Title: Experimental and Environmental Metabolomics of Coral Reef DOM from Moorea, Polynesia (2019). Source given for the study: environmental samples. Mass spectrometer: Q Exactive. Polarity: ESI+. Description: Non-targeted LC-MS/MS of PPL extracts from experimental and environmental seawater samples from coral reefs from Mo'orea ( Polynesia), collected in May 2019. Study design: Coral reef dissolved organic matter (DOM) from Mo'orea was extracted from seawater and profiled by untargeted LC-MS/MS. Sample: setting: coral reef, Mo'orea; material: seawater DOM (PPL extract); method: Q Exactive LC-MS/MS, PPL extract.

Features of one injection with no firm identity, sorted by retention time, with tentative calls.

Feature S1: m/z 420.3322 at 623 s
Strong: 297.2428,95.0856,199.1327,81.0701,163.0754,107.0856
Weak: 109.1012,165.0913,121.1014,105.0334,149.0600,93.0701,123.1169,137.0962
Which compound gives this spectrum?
C22H46NO6+; most likely C22H42O6 as [M+NH4]+. No structure assigned. This scan alone may not settle the call. Confidence 0.82.
Fragment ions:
- 81.0701 C6H9+
- 93.0701 C7H9+
- 95.0856 C7H11+
- 105.0334 C7H5O+
- 107.0856 C8H11+
- 109.1012 C8H13+
- 121.1014 C9H13+
- 123.1169 C9H15+
- 137.0962 C9H13O+
- 149.0600 C9H9O2+
- 163.0754 C10H11O2+
- 165.0913 C10H13O2+
- 199.1327 C11H19O3+

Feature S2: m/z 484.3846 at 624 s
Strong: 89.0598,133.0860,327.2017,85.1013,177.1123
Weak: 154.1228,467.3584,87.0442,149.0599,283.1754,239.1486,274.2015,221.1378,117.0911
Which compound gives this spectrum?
[M+NH4]+ of C24H50O8; a weak lead is CCCCCCCCCCOCCOCCOCCOCCOCCOCCOCCO or something close to it. Likely class: Organooxygen compounds. Confidence 0.64.
Fragment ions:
- 85.1013 C6H13+
- 89.0598 C4H9O2+
- 133.0860 C6H13O3+
- 154.1228 C9H16NO+
- 177.1123 C8H17O4+
- 327.2017 C14H31O8+
- 467.3584 C24H51O8+ (NH3 lost)
Ranked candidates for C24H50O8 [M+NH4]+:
- CCCCCCCCCCOCCOCCOCCOCCOCCOCCOCCO, p=64%
- not listed, p=36%

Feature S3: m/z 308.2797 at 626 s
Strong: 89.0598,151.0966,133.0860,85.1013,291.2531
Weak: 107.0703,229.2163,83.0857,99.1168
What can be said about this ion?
[M+NH4]+ of C16H34O4; a weak lead is 2-[2-(2-decoxyethoxy)ethoxy]ethanol, CCCCCCCCCCOCCOCCOCCO or something close to it. Likely class: Organooxygen compounds. Confidence 0.56.
Fragment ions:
- 85.1013 C6H13+
- 107.0703 C4H11O3+
- 151.0966 C6H15O4+
- 291.2531 C16H35O4+ (NH3 lost)
Ranked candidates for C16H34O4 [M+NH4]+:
- 2-[2-(2-decoxyethoxy)ethoxy]ethanol, CCCCCCCCCCOCCOCCOCCO, p=56%
- 2-[2-[2-(8-methylnonoxy)ethoxy]ethoxy]ethanol, CC(C)CCCCCCCOCCOCCOCCO, p=11%
- not listed, p=33%
